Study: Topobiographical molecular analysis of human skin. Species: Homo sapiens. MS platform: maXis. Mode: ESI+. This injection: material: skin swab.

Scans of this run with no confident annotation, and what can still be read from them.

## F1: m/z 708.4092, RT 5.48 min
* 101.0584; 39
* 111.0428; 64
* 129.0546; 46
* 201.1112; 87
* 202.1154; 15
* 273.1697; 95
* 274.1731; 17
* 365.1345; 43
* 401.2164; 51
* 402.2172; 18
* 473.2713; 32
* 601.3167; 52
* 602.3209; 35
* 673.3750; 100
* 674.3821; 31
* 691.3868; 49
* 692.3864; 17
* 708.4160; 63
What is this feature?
Likely formula C34H58O14 ([M+NH4]+, ion C34H62NO14+).
Peak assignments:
- m/z 101.0584 C5H9O2+
- m/z 111.0428 C6H7O2+
- m/z 129.0546 C6H9O3+
- m/z 201.1112 C10H17O4+
- m/z 273.1697 C14H25O5+
- m/z 401.2164 C20H33O8+
- m/z 473.2713 C24H41O9+
- m/z 673.3750 C34H57O13+ (H2O + NH3 lost)
- m/z 691.3868 C34H59O14+ (NH3 lost)
- m/z 692.3864 C33H58NO14+ (CH4 lost)
- m/z 708.4160 C34H62NO14+ (precursor)

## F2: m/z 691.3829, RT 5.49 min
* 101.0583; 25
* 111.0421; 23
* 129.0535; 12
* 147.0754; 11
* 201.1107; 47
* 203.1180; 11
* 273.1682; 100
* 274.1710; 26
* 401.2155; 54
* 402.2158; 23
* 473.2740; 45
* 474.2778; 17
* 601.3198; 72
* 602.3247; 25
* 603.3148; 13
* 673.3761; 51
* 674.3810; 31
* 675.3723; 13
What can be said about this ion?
Likely formula C34H58O14 ([M+H]+, ion C34H59O14+).
Peak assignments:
- m/z 101.0583 C5H9O2+
- m/z 111.0421 C6H7O2+
- m/z 129.0535 C6H9O3+
- m/z 201.1107 C10H17O4+
- m/z 273.1682 C14H25O5+
- m/z 401.2155 C20H33O8+
- m/z 473.2740 C24H41O9+
- m/z 601.3198 C30H49O12+ (C4H10O2 lost)
- m/z 603.3148 C33H47O10+ (CH12O4 lost)
- m/z 673.3761 C34H57O13+ (H2O lost)

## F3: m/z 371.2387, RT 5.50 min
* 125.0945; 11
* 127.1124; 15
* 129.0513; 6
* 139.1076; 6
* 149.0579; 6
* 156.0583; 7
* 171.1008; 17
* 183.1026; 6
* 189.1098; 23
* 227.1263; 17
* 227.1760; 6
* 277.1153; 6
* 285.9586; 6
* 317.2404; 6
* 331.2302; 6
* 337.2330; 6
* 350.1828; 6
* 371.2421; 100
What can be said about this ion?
Tentative composition C20H35O6+. This scan alone may not settle the call.

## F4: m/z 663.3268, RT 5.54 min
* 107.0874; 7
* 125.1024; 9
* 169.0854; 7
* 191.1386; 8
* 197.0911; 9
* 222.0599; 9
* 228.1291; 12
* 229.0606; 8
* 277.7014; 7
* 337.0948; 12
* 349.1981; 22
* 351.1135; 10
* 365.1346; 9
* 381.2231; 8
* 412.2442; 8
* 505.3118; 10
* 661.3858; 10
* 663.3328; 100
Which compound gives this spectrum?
Tentative composition C33H52NaO12+. Another ion of the same compound would help confirm this.
Peak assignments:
- m/z 169.0854 C9H13O3+
- m/z 191.1386 C11H20NaO+
- m/z 197.0911 C12H14NaO+
- m/z 663.3328 C33H52NaO12+ (precursor)

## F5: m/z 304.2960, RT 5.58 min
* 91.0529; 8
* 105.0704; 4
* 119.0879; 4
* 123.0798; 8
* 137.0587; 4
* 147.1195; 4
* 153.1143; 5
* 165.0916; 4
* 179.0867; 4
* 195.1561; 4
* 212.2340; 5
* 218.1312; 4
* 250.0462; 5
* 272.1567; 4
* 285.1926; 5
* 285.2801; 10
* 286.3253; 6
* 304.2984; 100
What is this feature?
Tentative composition C21H38N+. This scan alone may not settle the call.

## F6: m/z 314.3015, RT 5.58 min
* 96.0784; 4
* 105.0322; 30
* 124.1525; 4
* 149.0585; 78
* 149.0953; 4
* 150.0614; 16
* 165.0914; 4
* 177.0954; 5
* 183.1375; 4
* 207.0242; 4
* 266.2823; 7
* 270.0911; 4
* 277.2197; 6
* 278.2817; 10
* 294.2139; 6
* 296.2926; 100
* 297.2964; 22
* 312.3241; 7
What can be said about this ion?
Likely formula C19H39NO2 ([M+H]+, ion C19H40NO2+).

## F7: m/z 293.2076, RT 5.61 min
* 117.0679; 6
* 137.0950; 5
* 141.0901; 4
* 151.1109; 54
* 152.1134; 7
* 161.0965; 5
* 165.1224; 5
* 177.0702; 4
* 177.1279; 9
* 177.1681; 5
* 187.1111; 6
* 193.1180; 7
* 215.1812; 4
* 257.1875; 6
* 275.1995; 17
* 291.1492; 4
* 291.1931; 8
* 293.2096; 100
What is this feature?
Tentative composition C18H29O3+. This scan alone may not settle the call.
Peak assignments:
- m/z 117.0679 C9H9+
- m/z 137.0950 C9H13O+
- m/z 141.0901 C8H13O2+
- m/z 151.1109 C10H15O+
- m/z 161.0965 C11H13O+
- m/z 177.1279 C12H17O+
- m/z 257.1875 C18H25O+ (2 H2O lost)
- m/z 275.1995 C18H27O2+ (H2O lost)
- m/z 293.2096 C18H29O3+ (precursor)

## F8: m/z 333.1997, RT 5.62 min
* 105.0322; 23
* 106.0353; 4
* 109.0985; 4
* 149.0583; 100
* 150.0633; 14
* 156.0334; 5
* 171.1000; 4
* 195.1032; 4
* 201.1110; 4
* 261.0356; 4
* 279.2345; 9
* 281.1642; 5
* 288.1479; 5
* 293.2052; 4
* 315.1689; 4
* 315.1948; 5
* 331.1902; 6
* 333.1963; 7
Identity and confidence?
Tentative composition C18H30NaO4+. Another ion of the same compound would help confirm this.
Peak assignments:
- m/z 201.1110 C10H17O4+
- m/z 315.1948 C18H28NaO3+ (H2O lost)

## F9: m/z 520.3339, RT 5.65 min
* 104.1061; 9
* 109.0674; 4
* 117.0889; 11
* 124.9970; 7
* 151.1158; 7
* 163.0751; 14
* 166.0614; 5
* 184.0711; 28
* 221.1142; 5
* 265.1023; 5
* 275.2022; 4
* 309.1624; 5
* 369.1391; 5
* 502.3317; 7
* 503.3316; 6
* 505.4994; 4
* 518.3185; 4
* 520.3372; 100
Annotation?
Tentatively the lipid LPC 18:2 (C26H50NO7P, [M+H]+). This scan alone may not settle the call.
Peak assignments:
- m/z 104.1061 C5H14NO+
- m/z 117.0889 C6H13O2+
- m/z 163.0751 C10H11O2+
- m/z 166.0614 C5H13NO3P+
- m/z 184.0711 C5H15NO4P+
- m/z 221.1142 C13H17O3+
- m/z 275.2022 C18H27O2+
- m/z 502.3317 C26H49NO6P+ (H2O lost)
- m/z 520.3372 C26H51NO7P+ (precursor)

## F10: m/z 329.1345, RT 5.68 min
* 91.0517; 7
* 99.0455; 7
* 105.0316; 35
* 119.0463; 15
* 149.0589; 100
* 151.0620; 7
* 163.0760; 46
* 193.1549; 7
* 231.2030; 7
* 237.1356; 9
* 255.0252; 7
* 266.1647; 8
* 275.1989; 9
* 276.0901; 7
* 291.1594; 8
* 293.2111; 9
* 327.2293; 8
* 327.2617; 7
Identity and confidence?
Tentative composition C19H21O5+. This scan alone may not settle the call.
Peak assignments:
- m/z 105.0316 C7H5O+
- m/z 149.0589 C9H9O2+
- m/z 163.0760 C10H11O2+

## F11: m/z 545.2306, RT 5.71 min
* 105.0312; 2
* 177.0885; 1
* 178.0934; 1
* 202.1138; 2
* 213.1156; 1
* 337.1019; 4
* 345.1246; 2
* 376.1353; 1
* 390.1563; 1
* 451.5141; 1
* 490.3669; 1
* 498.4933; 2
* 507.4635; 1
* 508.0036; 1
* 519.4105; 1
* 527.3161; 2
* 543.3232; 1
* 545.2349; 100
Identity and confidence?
Composition C27H38NaO10+; not identified further. Another ion of the same compound would help confirm this.

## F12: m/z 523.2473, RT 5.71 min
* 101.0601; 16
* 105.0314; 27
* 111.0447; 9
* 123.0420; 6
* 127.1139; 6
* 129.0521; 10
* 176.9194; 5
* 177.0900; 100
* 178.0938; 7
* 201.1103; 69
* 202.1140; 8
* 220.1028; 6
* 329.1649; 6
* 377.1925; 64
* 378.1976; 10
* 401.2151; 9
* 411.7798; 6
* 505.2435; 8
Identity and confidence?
Tentative composition C27H39O10+.
Peak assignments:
- m/z 101.0601 C5H9O2+
- m/z 105.0314 C7H5O+
- m/z 111.0447 C6H7O2+
- m/z 123.0420 C7H7O2+
- m/z 129.0521 C6H9O3+
- m/z 177.0900 C11H13O2+
- m/z 201.1103 C10H17O4+
- m/z 377.1925 C21H29O6+
- m/z 401.2151 C20H33O8+
- m/z 505.2435 C27H37O9+ (H2O lost)

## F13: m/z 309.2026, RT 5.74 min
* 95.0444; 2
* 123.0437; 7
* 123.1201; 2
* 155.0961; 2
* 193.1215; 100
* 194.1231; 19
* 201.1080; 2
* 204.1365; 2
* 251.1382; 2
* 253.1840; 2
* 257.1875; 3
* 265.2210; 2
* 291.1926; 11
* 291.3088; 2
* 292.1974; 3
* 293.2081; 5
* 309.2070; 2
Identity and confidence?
Tentatively the lipid FA 18:4;O2 (C18H28O4, [M+H]+). This scan alone may not settle the call.
Peak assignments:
- m/z 123.0437 C7H7O2+
- m/z 193.1215 C12H17O2+
- m/z 291.1926 C18H27O3+ (H2O lost)
- m/z 309.2070 C18H29O4+ (precursor)

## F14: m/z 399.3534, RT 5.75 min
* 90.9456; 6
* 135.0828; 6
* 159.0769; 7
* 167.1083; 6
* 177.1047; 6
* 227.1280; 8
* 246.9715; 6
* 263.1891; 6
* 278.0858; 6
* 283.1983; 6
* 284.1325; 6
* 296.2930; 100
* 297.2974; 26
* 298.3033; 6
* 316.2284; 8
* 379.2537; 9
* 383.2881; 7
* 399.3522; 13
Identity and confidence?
Likely pendecamaine, CCCCCCCCCCCCCCCC(=O)NCCC[N+](C)(C)CC(=O)[O-] or a close isomer (C23H46N2O3, [M+H]+). This scan alone may not settle the call.
Peak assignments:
- m/z 159.0769 C6H11N2O3+
- m/z 296.2930 C19H38NO+
- m/z 399.3522 C23H47N2O3+ (precursor)
Structure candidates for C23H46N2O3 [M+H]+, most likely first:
- pendecamaine, CCCCCCCCCCCCCCCC(=O)NCCC[N+](C)(C)CC(=O)[O-] (0.74)
- something else (0.26)

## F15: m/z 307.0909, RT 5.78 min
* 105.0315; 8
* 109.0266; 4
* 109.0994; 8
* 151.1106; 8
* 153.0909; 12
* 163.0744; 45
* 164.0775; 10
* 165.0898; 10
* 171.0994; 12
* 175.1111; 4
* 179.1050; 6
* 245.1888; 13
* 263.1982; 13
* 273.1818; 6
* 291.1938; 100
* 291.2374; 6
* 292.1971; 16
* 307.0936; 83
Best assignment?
Tentative composition C17H16NaO4+. Some main peaks are unassigned, so the spectrum may be mixed.
